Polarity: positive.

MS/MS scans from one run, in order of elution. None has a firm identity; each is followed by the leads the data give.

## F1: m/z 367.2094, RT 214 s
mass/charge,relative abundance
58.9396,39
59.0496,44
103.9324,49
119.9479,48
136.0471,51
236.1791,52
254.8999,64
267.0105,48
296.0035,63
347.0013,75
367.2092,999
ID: Composition C18H32NaO6+; not identified further. This ion alone may not settle the call.

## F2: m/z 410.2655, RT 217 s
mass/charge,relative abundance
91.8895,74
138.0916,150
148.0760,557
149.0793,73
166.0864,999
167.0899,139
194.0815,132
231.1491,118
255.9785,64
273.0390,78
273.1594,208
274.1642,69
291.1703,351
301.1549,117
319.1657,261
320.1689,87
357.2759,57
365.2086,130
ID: Best ion formula, uncertain: C21H36N3O5+. Estimated probability 0.59.
Peak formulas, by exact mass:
138.0916: C8H12NO+
148.0760: C9H10NO+
166.0864: C9H12NO2+
194.0815: C10H12NO3+
231.1491: C14H19N2O+
291.1703: C16H23N2O3+
365.2086: C19H29N2O5+

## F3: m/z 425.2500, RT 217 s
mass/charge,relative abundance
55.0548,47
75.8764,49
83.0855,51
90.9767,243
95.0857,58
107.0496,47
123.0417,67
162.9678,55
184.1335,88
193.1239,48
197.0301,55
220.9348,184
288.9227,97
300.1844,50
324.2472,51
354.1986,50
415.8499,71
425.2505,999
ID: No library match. No formula scored well. Low-mass fragments fit 107.0496 C7H7O+, 95.0857 C7H11+, 83.0855 C6H11+, 55.0548 C4H7+.

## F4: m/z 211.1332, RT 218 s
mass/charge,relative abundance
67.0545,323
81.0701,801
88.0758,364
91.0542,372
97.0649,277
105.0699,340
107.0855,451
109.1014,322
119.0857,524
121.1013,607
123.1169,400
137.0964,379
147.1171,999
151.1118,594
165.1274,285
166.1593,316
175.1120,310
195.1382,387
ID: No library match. No formula scored well. Losses from the precursor: 2 H2O to 175.1120, CH2O2 to 165.1274, C2H4O2 to 151.1118, CH2O2 + H2O to 147.1171. Low-mass fragments fit 165.1274 C11H17O+, 151.1118 C10H15O+, 147.1171 C11H15+, 137.0964 C9H13O+, 123.1169 C9H15+, 121.1013 C9H13+, 119.0857 C9H11+, 109.1014 C8H13+, 107.0855 C8H11+, 105.0699 C8H9+, 97.0649 C6H9O+, 91.0542 C7H7+, 88.0758 C4H10NO+, 81.0701 C6H9+, 67.0545 C5H7+. Commonly read as 91.0542 (benzyl or tropylium), though other structures fit.

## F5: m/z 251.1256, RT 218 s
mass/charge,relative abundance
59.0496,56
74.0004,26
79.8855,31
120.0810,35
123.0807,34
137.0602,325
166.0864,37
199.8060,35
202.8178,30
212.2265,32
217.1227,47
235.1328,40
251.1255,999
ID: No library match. No formula scored well. Low-mass fragments fit 123.0807 C8H11O+, 120.0810 C8H10N+, 59.0496 C3H7O+.

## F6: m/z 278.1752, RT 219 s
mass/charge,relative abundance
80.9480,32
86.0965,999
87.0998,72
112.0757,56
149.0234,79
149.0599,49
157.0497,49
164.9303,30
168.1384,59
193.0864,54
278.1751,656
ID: [M+H]+ of C16H23NO3, probably O=C(CCCCc1ccc(O)c(O)c1)N1CCCCC1. Estimated probability 0.79.
Structure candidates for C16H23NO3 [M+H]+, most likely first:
O=C(CCCCc1ccc(O)c(O)c1)N1CCCCC1 (0.79)
other (0.21)
Peak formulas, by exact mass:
86.0965: C5H12N+
112.0757: C6H10NO+
149.0234: C8H5O3+
149.0599: C9H9O2+
168.1384: C10H18NO+
193.0864: C11H13O3+
278.1751: C16H24NO3+ precursor

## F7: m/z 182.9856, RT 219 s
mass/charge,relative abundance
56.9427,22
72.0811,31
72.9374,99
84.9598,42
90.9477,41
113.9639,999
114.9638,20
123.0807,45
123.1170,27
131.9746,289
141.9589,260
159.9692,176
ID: Reads as inorganic or metal-containing ion. Estimated probability 0.80.

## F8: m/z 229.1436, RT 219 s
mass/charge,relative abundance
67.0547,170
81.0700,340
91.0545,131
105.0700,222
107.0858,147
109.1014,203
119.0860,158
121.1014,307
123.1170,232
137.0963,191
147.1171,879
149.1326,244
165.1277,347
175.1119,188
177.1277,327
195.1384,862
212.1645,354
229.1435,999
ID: A weak lead: FA 12:2;O2, C12H20O4, [M+H]+. Estimated probability 0.65.
Peak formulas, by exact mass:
67.0547: C5H7+
81.0700: C6H9+
91.0545: C7H7+
105.0700: C8H9+
107.0858: C8H11+
109.1014: C8H13+
119.0860: C9H11+
121.1014: C9H13+
123.1170: C9H15+
137.0963: C9H13O+
147.1171: C11H15+
149.1326: C11H17+
165.1277: C11H17O+
175.1119: C12H15O+
229.1435: C12H21O4+ precursor

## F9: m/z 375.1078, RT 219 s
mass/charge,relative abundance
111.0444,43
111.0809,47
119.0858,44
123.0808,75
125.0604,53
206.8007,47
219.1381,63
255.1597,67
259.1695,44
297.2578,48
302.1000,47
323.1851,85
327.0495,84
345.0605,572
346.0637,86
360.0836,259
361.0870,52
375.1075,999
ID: Likely formula C19H18O8 ([M+H]+, ion C19H19O8+). Estimated probability 0.86.
Structure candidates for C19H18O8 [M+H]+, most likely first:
skullcapflavone II, COc1cccc(O)c1-c1cc(=O)c2c(O)c(OC)c(OC)c(OC)c2o1 (0.23)
Ternatin, COc1cc(-c2oc3c(OC)c(OC)cc(O)c3c(=O)c2OC)ccc1O (0.05)
Calycopterin, COc1c(OC)c(O)c2c(=O)c(OC)c(-c3ccc(O)cc3)oc2c1OC (0.04)
other (0.68)
Peak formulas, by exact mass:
111.0444: C6H7O2+
111.0809: C7H11O+
119.0858: C9H11+
123.0808: C8H11O+
125.0604: C7H9O2+
327.0495: C17H11O7+
345.0605: C17H13O8+
360.0836: C18H16O8+•
375.1075: C19H19O8+ precursor

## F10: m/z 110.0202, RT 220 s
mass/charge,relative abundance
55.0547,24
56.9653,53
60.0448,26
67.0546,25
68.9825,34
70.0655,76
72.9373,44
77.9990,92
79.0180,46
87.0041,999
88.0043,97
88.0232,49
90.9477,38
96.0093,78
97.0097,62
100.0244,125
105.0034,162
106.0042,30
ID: Likely magnesium adduct ion: MgC2H4N3O+. Estimated probability 0.91.

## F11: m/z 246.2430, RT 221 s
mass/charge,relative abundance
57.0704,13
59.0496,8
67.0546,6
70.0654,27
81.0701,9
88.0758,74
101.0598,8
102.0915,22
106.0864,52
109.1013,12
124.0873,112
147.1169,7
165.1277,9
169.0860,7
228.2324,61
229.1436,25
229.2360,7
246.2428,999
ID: Composition C14H32NO2+; not identified further. Likely class: Fatty Acyls. Estimated probability 1.00.
Peak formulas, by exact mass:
57.0704: C4H9+
59.0496: C3H7O+
67.0546: C5H7+
81.0701: C6H9+
101.0598: C5H9O2+
109.1013: C8H13+
228.2324: C14H30NO+
246.2428: C14H32NO2+ precursor

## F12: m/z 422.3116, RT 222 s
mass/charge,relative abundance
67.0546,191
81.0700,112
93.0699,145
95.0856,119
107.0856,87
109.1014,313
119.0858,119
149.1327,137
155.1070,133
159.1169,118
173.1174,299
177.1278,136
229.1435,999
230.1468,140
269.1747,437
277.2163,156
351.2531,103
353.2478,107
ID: Likely the lipid MG 18:1;O3 (C21H40O7, [M+NH4]+). Estimated probability 0.70.
Peak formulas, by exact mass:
67.0546: C5H7+
81.0700: C6H9+
93.0699: C7H9+
95.0856: C7H11+
107.0856: C8H11+
109.1014: C8H13+
119.0858: C9H11+
149.1327: C11H17+
155.1070: C9H15O2+
159.1169: C12H15+
173.1174: C9H17O3+
177.1278: C12H17O+
229.1435: C12H21O4+
277.2163: C18H29O2+
351.2531: C21H35O4+

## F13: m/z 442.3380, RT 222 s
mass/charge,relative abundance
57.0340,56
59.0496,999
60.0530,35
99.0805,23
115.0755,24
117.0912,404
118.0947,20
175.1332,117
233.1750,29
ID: [M+NH4]+ of C21H44O8, probably PPG (7), CC(O)COC(C)COC(C)COC(C)COC(C)COC(C)COC(C)CO. Likely class: Organooxygen compounds. Estimated probability 0.86.
Structure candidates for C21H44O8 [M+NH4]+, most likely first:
PPG (7), CC(O)COC(C)COC(C)COC(C)COC(C)COC(C)COC(C)CO (0.86)
CC(O)COCC(C)OCC(C)OCC(C)OCC(C)OCC(C)OCC(C)O (0.03)
other (0.11)
Peak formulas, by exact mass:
57.0340: C3H5O+
59.0496: C3H7O+
117.0912: C6H13O2+
175.1332: C9H19O3+

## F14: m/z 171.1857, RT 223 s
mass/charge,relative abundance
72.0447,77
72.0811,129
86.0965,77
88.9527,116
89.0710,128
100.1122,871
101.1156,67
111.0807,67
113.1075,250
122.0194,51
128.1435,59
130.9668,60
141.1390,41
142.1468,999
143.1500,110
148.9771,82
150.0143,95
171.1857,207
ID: Likely formula C10H22N2 ([M+H]+, ion C10H23N2+). Estimated probability 0.88.
Structure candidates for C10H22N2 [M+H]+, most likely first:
N,N,N',N'-tetraethylethene-1,2-diamine, CCN(C=CN(CC)CC)CC (0.15)
other (0.85)
Peak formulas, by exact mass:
72.0811: C4H10N+
86.0965: C5H12N+
100.1122: C6H14N+
113.1075: C6H13N2+
128.1435: C8H18N+
141.1390: C8H17N2+
171.1857: C10H23N2+ precursor

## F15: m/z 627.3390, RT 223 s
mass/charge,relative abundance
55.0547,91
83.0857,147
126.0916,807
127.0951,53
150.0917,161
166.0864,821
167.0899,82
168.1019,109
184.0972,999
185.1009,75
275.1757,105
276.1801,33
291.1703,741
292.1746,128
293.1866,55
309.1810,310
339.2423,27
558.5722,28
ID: Best ion formula, uncertain: C33H47N4O8+. Estimated probability 0.81.
Peak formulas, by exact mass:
55.0547: C4H7+
83.0857: C6H11+
126.0916: C7H12NO+
150.0917: C9H12NO+
166.0864: C9H12NO2+
168.1019: C9H14NO2+
184.0972: C9H14NO3+
275.1757: C16H23N2O2+
291.1703: C16H23N2O3+
293.1866: C16H25N2O3+
309.1810: C16H25N2O4+

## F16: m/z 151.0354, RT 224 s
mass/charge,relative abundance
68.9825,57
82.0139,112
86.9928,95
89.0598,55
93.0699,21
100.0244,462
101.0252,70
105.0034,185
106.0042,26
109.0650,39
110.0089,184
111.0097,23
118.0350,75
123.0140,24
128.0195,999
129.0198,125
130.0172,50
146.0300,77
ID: Likely magnesium adduct ion: MgC5H7N2O2+. Estimated probability 0.79.

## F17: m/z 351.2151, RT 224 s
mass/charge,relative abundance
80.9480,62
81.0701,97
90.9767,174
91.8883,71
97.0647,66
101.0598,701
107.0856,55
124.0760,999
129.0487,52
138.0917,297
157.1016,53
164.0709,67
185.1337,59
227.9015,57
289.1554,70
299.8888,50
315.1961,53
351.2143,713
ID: Best ion formula, uncertain: C18H32NaO5+. A better scan would help confirm this. Some main peaks are unassigned, so the spectrum may be mixed.

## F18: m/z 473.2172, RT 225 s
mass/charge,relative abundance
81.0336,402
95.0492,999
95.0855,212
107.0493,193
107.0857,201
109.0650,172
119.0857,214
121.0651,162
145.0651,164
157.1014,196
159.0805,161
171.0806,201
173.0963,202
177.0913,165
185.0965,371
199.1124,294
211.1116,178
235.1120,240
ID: Likely formula C26H32O8 ([M+H]+, ion C26H33O8+). Estimated probability 0.86.
Structure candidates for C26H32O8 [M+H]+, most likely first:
deoxylimonoic acid, CC1=C2CC(=O)OC(c3ccoc3)C2(C)CCC1C12COC(=O)CC1OC(C)(C)C2CC(=O)O (0.26)
C=C1C2CCC3(C)C(c4ccoc4)OC(=O)CC13OC1CC(=O)OC(C)(C)C(C(=O)OC)C12C (0.06)
CC1(C)OC2CC(=O)OCC23C1CC(=O)C1(C)C3CCC2(C)C(c3ccoc3)OC(=O)CC21O (0.04)
C=C1C2CCC3(C)C(c4ccoc4)OC(=O)CC13OC1CC(=O)C(C)(C)C(C(O)C(=O)O)C12C (0.04)
other (0.60)
Peak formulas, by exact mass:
81.0336: C5H5O+
95.0492: C6H7O+
95.0855: C7H11+
107.0493: C7H7O+
107.0857: C8H11+
109.0650: C7H9O+
119.0857: C9H11+
121.0651: C8H9O+
145.0651: C10H9O+
157.1014: C12H13+
159.0805: C11H11O+
171.0806: C12H11O+
173.0963: C12H13O+
177.0913: C11H13O2+
185.0965: C13H13O+
199.1124: C14H15O+
211.1116: C15H15O+
235.1120: C17H15O+

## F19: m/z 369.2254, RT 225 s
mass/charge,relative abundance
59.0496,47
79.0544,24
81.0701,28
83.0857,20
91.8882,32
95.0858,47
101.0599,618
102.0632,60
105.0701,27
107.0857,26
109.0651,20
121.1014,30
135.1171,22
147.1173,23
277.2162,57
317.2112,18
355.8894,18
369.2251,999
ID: Likely formula C18H34O6 ([M+Na]+, ion C18H34NaO6+). This ion alone may not settle the call. Estimated probability 0.88.
Peak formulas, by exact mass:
59.0496: C3H7O+
81.0701: C6H9+
95.0858: C7H11+
101.0599: C5H9O2+
105.0701: C8H9+
107.0857: C8H11+
121.1014: C9H13+
277.2162: C18H29O2+
369.2251: C18H34NaO6+ precursor

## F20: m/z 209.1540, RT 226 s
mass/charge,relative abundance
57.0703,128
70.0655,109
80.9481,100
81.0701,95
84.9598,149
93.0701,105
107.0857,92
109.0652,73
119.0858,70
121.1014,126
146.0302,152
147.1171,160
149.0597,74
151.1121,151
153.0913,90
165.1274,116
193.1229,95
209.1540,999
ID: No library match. No formula scored well. Losses from the precursor: C4H8 to 153.0913. Low-mass fragments fit 165.1274 C11H17O+, 153.0913 C9H13O2+, 151.1121 C10H15O+, 147.1171 C11H15+, 121.1014 C9H13+, 119.0858 C9H11+, 109.0652 C7H9O+, 107.0857 C8H11+, 93.0701 C7H9+, 81.0701 C6H9+, 57.0703 C4H9+.

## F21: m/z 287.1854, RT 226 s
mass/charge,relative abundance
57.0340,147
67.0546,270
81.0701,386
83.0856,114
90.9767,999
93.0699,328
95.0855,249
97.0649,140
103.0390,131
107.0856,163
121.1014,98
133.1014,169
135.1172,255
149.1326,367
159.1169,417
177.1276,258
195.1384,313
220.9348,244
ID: Best ion formula, uncertain: C15H27O5+. Estimated probability 0.60.
Peak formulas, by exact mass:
57.0340: C3H5O+
67.0546: C5H7+
81.0701: C6H9+
83.0856: C6H11+
93.0699: C7H9+
95.0855: C7H11+
97.0649: C6H9O+
103.0390: C4H7O3+
107.0856: C8H11+
121.1014: C9H13+
133.1014: C10H13+
135.1172: C10H15+
149.1326: C11H17+
159.1169: C12H15+
177.1276: C12H17O+
195.1384: C12H19O2+

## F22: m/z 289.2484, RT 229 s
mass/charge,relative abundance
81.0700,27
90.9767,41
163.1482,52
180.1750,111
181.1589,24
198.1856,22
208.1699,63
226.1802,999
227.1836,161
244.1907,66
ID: Best ion formula, uncertain: C15H33N2O3+. Estimated probability 0.61.
Peak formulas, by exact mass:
163.1482: C12H19+
180.1750: C12H22N+
208.1699: C13H22NO+
226.1802: C13H24NO2+
244.1907: C13H26NO3+

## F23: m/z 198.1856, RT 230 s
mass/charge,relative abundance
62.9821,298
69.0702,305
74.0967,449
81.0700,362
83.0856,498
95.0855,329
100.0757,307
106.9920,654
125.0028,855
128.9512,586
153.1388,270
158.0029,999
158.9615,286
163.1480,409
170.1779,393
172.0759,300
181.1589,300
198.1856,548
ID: Best ion formula, uncertain: C12H24NO+. Some main peaks are unassigned, so the spectrum may be mixed.

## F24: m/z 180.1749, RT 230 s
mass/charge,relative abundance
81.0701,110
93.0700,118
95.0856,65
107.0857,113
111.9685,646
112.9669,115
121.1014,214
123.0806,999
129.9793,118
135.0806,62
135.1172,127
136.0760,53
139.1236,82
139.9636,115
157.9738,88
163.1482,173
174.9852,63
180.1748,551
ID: Composition C12H22N+; not identified further. Possibly formed in the source. Some main peaks are unassigned, so the spectrum may be mixed.

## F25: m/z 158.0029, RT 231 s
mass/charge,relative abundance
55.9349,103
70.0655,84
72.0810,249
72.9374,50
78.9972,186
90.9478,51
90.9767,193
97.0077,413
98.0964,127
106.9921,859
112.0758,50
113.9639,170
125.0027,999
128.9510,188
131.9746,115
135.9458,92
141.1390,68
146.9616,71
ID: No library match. No formula scored well.
